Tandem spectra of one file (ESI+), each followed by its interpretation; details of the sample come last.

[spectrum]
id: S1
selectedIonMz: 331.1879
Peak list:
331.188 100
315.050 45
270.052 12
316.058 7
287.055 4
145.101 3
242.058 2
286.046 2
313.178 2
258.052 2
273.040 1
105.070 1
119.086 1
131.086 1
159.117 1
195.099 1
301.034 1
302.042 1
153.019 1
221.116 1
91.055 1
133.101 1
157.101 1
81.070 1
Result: Ion formula C18H28NaO4+; adduct and structure open. A better scan would help confirm this. RT 10.6 min.

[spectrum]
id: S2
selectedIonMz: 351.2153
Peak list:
351.215 100 [C18H32NaO5+ precursor]
81.070 26 [C6H9+]
99.081 21 [C6H11O+]
93.070 18 [C7H9+]
79.054 13 [C6H7+]
95.086 13 [C7H11+]
107.086 13 [C8H11+]
119.086 12 [C9H11+]
105.070 11 [C8H9+]
277.216 9 [C18H29O2+ loss of H3NaO3]
133.101 9 [C10H13+]
121.101 9 [C9H13+]
91.054 8 [C7H7+]
135.117 8 [C10H15+]
109.065 8 [C7H9O+]
161.133 8 [C12H17+ loss of C6H15NaO5]
147.117 8 [C11H15+]
259.206 8 [C18H27O+ loss of H5NaO4]
149.133 6 [C11H17+]
131.086 6 [C10H11+]
273.185 6 [C18H25O2+ loss of H7NaO3]
109.101 5 [C8H13+]
145.101 5 [C11H13+]
95.049 5 [C6H7O+]
85.065 5 [C5H9O+]
159.117 4 [C12H15+ loss of C6H17NaO5]
319.227 4
163.112 4 [C11H15O+ loss of C7H17NaO4]
Result: Tentative composition C18H32NaO5+. RT 10.8 min.

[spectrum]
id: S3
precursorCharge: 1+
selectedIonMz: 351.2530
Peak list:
137.060 100 [C8H9O2+]
81.070 42 [C6H9+]
277.180 32 [C17H25O3+ loss of C4H10O]
109.065 21 [C7H9O+]
93.070 16 [C7H9+]
79.055 15 [C6H7+]
111.044 14 [C6H7O2+]
107.086 14 [C8H11+]
351.254 13 [C21H35O4+ precursor]
119.086 13 [C9H11+]
121.101 12 [C9H13+]
147.117 12 [C11H15+]
95.086 12 [C7H11+]
135.117 11 [C10H15+]
133.101 11 [C10H13+]
249.185 11 [C16H25O2+ loss of C5H10O2]
231.175 11 [C16H23O+ loss of C5H12O3]
91.054 11 [C7H7+]
295.190 10 [C17H27O4+ loss of C4H8]
99.081 10 [C6H11O+]
105.070 9 [C8H9+]
259.206 9 [C18H27O+ loss of C3H8O3]
161.133 8 [C12H17+ loss of C9H18O4]
203.180 8 [C15H23+ loss of C6H12O4]
161.096 8 [C11H13O+ loss of C10H22O3]
163.112 7 [C11H15O+ loss of C10H20O3]
131.086 7 [C10H11+]
95.049 7 [C6H7O+]
Result: A weak lead: MG 18:4, C21H34O4, [M+H]+. RT 10.9 min.

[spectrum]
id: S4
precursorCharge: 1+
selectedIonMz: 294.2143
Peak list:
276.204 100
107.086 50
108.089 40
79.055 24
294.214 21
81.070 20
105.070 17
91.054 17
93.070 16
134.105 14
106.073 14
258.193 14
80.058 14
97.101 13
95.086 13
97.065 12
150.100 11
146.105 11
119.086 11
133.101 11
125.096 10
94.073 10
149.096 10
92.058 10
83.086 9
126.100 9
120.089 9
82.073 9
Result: Ion formula C18H29O3+; adduct and structure open. The selected precursor is its M+1 isotope peak. RT 10.7 min.

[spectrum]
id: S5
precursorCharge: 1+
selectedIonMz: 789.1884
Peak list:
331.081 100 [C17H15O7+]
97.029 19 [C5H5O2+]
315.050 16 [C16H11O7+]
151.039 13 [C8H7O3+]
507.114 7 [C23H23O13+]
270.052 6
316.058 4
265.071 2
287.055 2
247.060 2
Result: C36H37O20+; most likely C36H36O20 as [M+H]+. No structure assigned. RT 10.4 min.

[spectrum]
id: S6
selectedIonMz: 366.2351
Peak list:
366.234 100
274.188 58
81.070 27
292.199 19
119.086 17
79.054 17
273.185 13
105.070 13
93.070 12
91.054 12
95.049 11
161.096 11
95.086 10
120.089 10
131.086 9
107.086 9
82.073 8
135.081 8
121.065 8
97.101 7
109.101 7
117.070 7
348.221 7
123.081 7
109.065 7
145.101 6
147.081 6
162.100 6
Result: Tentative composition C21H33O5+. The selected precursor is its M+1 isotope peak. RT 10.6 min.

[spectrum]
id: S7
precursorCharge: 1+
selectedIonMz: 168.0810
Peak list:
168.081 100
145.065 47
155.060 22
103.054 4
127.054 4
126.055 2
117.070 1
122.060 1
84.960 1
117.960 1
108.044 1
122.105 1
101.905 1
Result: Tentative composition C12H10N+. This ion alone may not settle the call. RT 10.4 min.

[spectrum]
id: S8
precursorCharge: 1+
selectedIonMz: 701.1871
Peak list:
137.060 100 [C8H9O2+]
453.118 77 [C24H21O9+]
175.076 62 [C11H11O2+]
315.085 53
160.052 37 [C10H8O2+•]
701.187 28 [C37H33O14+ precursor]
329.066 26 [C17H13O7+]
115.054 24 [C9H7+]
153.018 23 [C7H5O4+]
314.078 23 [C17H14O6+•]
270.088 22 [C16H14O4+•]
201.054 18
241.050 14 [C14H9O4+]
187.076 13 [C12H11O2+]
255.065 13 [C15H11O4+]
161.060 11 [C10H9O2+]
407.076 11 [C22H15O8+]
547.124 10 [C29H23O11+ loss of C8H10O3]
143.049 10 [C10H7O+]
159.044 10 [C10H7O2+]
117.070 10 [C9H9+]
315.050 9 [C16H11O7+]
219.065 8 [C12H11O4+]
503.133 8 [C28H23O9+ loss of C9H10O5]
145.065 6 [C10H9O+]
189.055 6 [C11H9O3+]
286.047 6
599.156 6 [C33H27O11+ loss of C4H6O3]
Result: C37H33O14+; most likely C37H32O14 as [M+H]+. No structure assigned. RT 10.5 min.

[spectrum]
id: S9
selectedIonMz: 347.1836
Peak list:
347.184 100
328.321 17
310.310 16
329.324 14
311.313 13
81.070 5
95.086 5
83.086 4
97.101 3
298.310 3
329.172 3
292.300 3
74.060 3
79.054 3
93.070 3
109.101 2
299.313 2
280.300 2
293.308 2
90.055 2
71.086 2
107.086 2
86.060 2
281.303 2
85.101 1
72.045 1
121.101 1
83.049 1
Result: Tentative composition C18H28NaO5+. A better scan would help confirm this. RT 10.4 min.

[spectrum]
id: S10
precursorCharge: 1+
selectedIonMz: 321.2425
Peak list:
275.201 100 [C18H27O2+ loss of C2H6O]
81.070 51 [C6H9+]
107.086 43 [C8H11+]
79.055 33 [C6H7+]
93.070 32 [C7H9+]
105.070 30 [C8H9+]
321.242 29 [C20H33O3+ precursor]
119.086 28 [C9H11+]
83.086 28 [C6H11+]
149.096 25 [C10H13O+ loss of C10H20O2]
133.101 25 [C10H13+ loss of C10H20O3]
95.086 25 [C7H11+]
91.054 24 [C7H7+]
145.101 21 [C11H13+ loss of C9H20O3]
121.101 21 [C9H13+]
97.065 21 [C6H9O+]
147.117 19 [C11H15+ loss of C9H18O3]
163.112 19 [C11H15O+ loss of C9H18O2]
257.190 18 [C18H25O+ loss of C2H8O2]
109.065 17 [C7H9O+]
131.086 17 [C10H11+ loss of C10H22O3]
125.096 17 [C8H13O+ loss of C12H20O2]
107.049 16 [C7H7O+]
109.101 14 [C8H13+]
97.101 14 [C7H13+]
135.117 12 [C10H15+ loss of C10H18O3]
159.117 12 [C12H15+ loss of C8H18O3]
95.049 12 [C6H7O+]
Result: A weak lead: FA 18:4;O ethyl ester, C20H32O3, [M+H]+. RT 10.8 min.

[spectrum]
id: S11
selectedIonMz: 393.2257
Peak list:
393.225 100 [C20H34NaO6+ precursor]
347.184 14 [C18H28NaO5+ loss of C2H6O]
375.215 13 [C20H32NaO5+ loss of H2O]
93.070 9 [C7H9+]
79.055 8 [C6H7+]
81.070 7 [C6H9+]
119.086 7 [C9H11+]
105.070 7 [C8H9+]
133.101 7 [C10H13+]
91.054 7 [C7H7+]
107.086 6 [C8H11+]
273.185 6 [C18H25O2+ loss of C2H9NaO4]
95.086 5 [C7H11+]
245.190 5 [C17H25O+ loss of C3H9NaO5]
121.101 5 [C9H13+]
147.117 4 [C11H15+]
145.101 4 [C11H13+]
227.180 4 [C17H23+ loss of C3H11NaO6]
135.117 4 [C10H15+]
159.117 4 [C12H15+]
131.086 3 [C10H11+]
109.101 3 [C8H13+]
171.117 3 [C13H15+]
157.101 3 [C12H13+]
117.070 2 [C9H9+]
163.112 2 [C11H15O+]
255.175 2 [C18H23O+ loss of C2H11NaO5]
123.080 2 [C8H11O+]
Result: C20H34NaO6+; most likely C20H34O6 as [M+Na]+. No structure assigned. RT 10.9 min.

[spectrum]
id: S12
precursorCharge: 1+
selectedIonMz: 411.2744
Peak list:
189.112 100 [C9H17O4+]
125.096 84 [C8H13O+]
97.101 75 [C7H13+]
81.070 56 [C6H9+]
291.195 43 [C18H27O3+ loss of C5H12O3]
123.081 39 [C8H11O+]
79.055 37 [C6H7+]
107.086 36 [C8H11+]
83.086 27 [C6H11+]
93.070 24 [C7H9+]
273.185 23
171.102 20 [C9H15O3+]
227.128 19 [C12H19O4+ loss of C11H20O2]
95.086 18 [C7H11+]
109.101 15 [C8H13+]
411.274 15 [C23H39O6+ precursor]
153.091 14 [C9H13O2+]
83.049 14 [C5H7O+]
135.081 13 [C9H11O+]
119.086 13 [C9H11+]
111.044 13 [C6H7O2+]
91.054 13 [C7H7+]
163.112 12 [C11H15O+]
165.092 12 [C10H13O2+]
151.112 12 [C10H15O+]
95.049 12 [C6H7O+]
105.070 11 [C8H9+]
85.065 11 [C5H9O+]
Result: Tentative composition C23H39O6+. RT 10.5 min.

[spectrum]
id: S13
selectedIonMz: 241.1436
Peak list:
145.065 100 [C10H9O+ loss of C3H12O3]
81.070 60 [C6H9+ loss of C7H12O4]
81.034 47 [C5H5O+ loss of C8H16O3]
182.050 47
95.086 40 [C7H11+ loss of C6H10O4]
219.033 38
93.070 35 [C7H9+ loss of C6H12O4]
79.055 29 [C6H7+ loss of C7H14O4]
237.044 28
91.054 24 [C7H7+ loss of C6H14O4]
159.117 22 [C12H15+ loss of CH6O4]
123.081 20 [C8H11O+ loss of C5H10O3]
95.049 19 [C6H7O+ loss of C7H14O3]
135.117 19 [C10H15+ loss of C3H6O4]
187.112 19 [C13H15O+ loss of 3 H2O]
107.086 19 [C8H11+ loss of C5H10O4]
121.101 12 [C9H13+ loss of C4H8O4]
117.070 12 [C9H9+ loss of C4H12O4]
149.132 11 [C11H17+ loss of C2H4O4]
107.049 11 [C7H7O+ loss of C6H14O3]
177.128 10 [C12H17O+ loss of CH2O2 + H2O]
241.144 10 [C13H21O4+ precursor]
145.101 10 [C11H13+ loss of C2H8O4]
195.138 9 [C12H19O2+ loss of CH2O2]
97.065 9 [C6H9O+ loss of C7H12O3]
167.086 9
131.086 9 [C10H11+ loss of C3H10O4]
83.049 8 [C5H7O+ loss of C8H14O3]
Result: A weak lead: FA 13:3;O2, C13H20O4, [M+H]+. RT 10.3 min.

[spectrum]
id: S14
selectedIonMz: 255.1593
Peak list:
135.117 100 [C10H15+ loss of C4H8O4]
93.070 74 [C7H9+ loss of C7H14O4]
163.112 58 [C11H15O+ loss of C3H8O3]
79.055 55 [C6H7+ loss of C8H16O4]
107.086 54 [C8H11+ loss of C6H12O4]
227.128 52 [C12H19O4+ loss of C2H4]
145.101 40 [C11H13+ loss of C3H10O4]
81.070 36 [C6H9+ loss of C8H14O4]
197.133 33
121.101 29 [C9H13+ loss of C5H10O4]
181.123 27 [C11H17O2+ loss of C3H6O2]
83.049 24 [C5H7O+ loss of C9H16O3]
171.117 23 [C13H15+ loss of CH8O4]
95.086 23 [C7H11+ loss of C7H12O4]
97.065 22 [C6H9O+ loss of C8H14O3]
91.054 22 [C7H7+ loss of C7H16O4]
119.086 21 [C9H11+ loss of C5H12O4]
111.044 20 [C6H7O2+ loss of C8H16O2]
213.164 19
237.165 17
143.086 15 [C11H11+ loss of C3H12O4]
157.102 15 [C12H13+ loss of C2H10O4]
191.107 15 [C12H15O2+ loss of C2H8O2]
153.128 15 [C10H17O+ loss of C4H6O3]
133.101 14 [C10H13+ loss of C4H10O4]
117.070 14 [C9H9+ loss of C5H14O4]
109.101 13 [C8H13+ loss of C6H10O4]
95.049 13 [C6H7O+ loss of C8H16O3]
Result: C14H23O4+; most likely C14H22O4 as [M+H]+. No structure assigned. RT 10.4 min.

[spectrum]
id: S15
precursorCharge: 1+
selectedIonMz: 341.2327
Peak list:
123.081 100 [C8H11O+]
97.101 78 [C7H13+]
125.096 73 [C8H13O+]
189.112 70 [C9H17O4+ loss of C10H16O]
291.195 50 [C18H27O3+ loss of CH6O2]
83.086 26 [C6H11+]
81.070 22 [C6H9+]
107.086 22 [C8H11+]
79.054 14 [C6H7+]
309.206 13 [C18H29O4+ loss of CH4O]
273.185 12 [C18H25O2+ loss of CH8O3]
171.102 11 [C9H15O3+ loss of C10H18O2]
93.070 10 [C7H9+]
153.091 9 [C9H13O2+ loss of C10H20O3]
135.080 9 [C9H11O+]
137.096 9 [C9H13O+]
139.112 7 [C9H15O+]
163.112 7 [C11H15O+ loss of C8H18O4]
119.086 6 [C9H11+]
95.086 6 [C7H11+]
165.091 6 [C10H13O2+ loss of C9H20O3]
81.034 6 [C5H5O+]
83.049 6 [C5H7O+]
111.044 6 [C6H7O2+]
121.065 6 [C8H9O+]
111.081 5 [C7H11O+]
109.101 5 [C8H13+]
121.101 5 [C9H13+]
Result: A weak lead: FA 18:3;O3 methyl ester, C19H32O5, [M+H]+. RT 10.7 min.

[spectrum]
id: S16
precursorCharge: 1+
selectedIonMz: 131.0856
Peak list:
131.086 100 [C10H11+ precursor]
91.054 39 [C7H7+ loss of C3H4]
88.004 13
103.054 12 [C8H7+ loss of C2H4]
97.010 11
116.062 9 [C9H8+•]
129.070 8
115.964 4
87.004 4
113.964 3
85.048 2
115.054 2 [C9H7+ loss of CH4]
86.060 1
116.972 1
72.938 1
106.015 1
95.049 1
Result: Tentative composition C10H11+. RT 10.5 min.

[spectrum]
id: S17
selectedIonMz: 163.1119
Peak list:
163.112 100 [C11H15O+ precursor]
135.044 95
145.029 47
107.086 43 [C8H11+ loss of C3H4O]
117.034 42
145.101 38 [C11H13+ loss of H2O]
89.039 37 [C7H5+ loss of C4H10O]
93.070 33 [C7H9+ loss of C4H6O]
79.054 29 [C6H7+ loss of C5H8O]
135.117 27 [C10H15+ loss of CO]
107.049 23 [C7H7O+ loss of C4H8]
121.101 21 [C9H13+ loss of C2H2O]
91.054 18 [C7H7+ loss of C4H8O]
119.086 16 [C9H11+ loss of C2H4O]
117.070 15 [C9H9+ loss of C2H6O]
105.070 14 [C8H9+ loss of C3H6O]
131.049 13
95.049 13 [C6H7O+ loss of C5H8]
81.070 12 [C6H9+ loss of C5H6O]
121.065 11 [C8H9O+ loss of C3H6]
135.080 10 [C9H11O+ loss of C2H4]
103.054 10 [C8H7+ loss of C3H8O]
95.086 6 [C7H11+ loss of C4H4O]
83.049 5 [C5H7O+ loss of C6H8]
130.078 4
109.065 3
97.065 3
81.034 3
Result: Ion formula C11H15O+; adduct and structure open. RT 10.5 min.

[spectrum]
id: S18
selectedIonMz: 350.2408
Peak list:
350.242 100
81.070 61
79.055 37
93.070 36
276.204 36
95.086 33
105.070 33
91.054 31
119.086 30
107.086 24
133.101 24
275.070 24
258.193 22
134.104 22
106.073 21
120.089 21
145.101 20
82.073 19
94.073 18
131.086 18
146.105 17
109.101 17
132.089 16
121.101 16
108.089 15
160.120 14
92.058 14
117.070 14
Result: A weak lead: MG 18:4;O, C21H34O5, [M+H-H2O]+. The selected precursor is its M+1 isotope peak. RT 10.6 min.

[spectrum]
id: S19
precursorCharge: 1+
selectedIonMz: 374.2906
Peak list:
93.070 100 [C7H9+]
107.086 87 [C8H11+]
275.201 85 [C18H27O2+ loss of C2H13NO3]
121.101 84 [C9H13+]
173.117 79 [C9H17O3+]
167.143 76 [C11H19O+]
79.055 72 [C6H7+]
81.070 70 [C6H9+]
95.086 52 [C7H11+]
109.101 52 [C8H13+]
85.065 50 [C5H9O+]
125.096 47 [C8H13O+]
97.101 43 [C7H13+]
189.112 39 [C9H17O4+ loss of C11H23NO]
105.070 27 [C8H9+]
83.086 26 [C6H11+]
91.054 25 [C7H7+]
155.106 24 [C9H15O2+]
123.117 24 [C9H15+]
119.086 22 [C9H11+]
133.101 20 [C10H13+]
149.096 19 [C10H13O+]
147.117 18 [C11H15+]
145.101 13 [C11H13+]
257.190 12 [C18H25O+ loss of C2H15NO4]
131.086 11 [C10H11+]
95.049 11 [C6H7O+]
71.050 11 [C4H7O+]
Result: C20H40NO5+; most likely C20H36O5 as [M+NH4]+. No structure assigned. RT 10.7 min.

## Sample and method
Source given for the study: Solanum lycopersicum
Instrument: Q Exactive
Preparation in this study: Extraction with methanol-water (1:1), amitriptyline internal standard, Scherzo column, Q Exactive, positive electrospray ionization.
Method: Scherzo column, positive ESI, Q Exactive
Material: soil
Extract: methanol-water (1:1)
Dataset: Tomato Endophyte Positive Mode
Accession: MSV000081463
